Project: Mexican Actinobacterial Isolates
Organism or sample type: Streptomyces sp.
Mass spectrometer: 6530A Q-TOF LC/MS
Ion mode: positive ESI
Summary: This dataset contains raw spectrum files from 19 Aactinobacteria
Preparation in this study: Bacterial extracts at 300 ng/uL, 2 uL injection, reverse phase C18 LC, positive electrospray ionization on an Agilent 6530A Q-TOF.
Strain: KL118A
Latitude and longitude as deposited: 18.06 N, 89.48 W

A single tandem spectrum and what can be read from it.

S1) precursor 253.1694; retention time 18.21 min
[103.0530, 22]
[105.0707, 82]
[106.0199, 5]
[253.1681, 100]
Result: C17H21N2+; most likely C17H20N2 as [M+H]+. No structure assigned. Estimated probability 0.73.
Annotated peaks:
103.0530: C8H7+
105.0707: C8H9+
253.1681: C17H21N2+ (precursor)
Ranked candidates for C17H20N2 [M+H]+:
0.10 N,N'-bis(2-phenylethyl)methanimidamide, C(=NCCc1ccccc1)NCCc1ccccc1
0.90 not listed
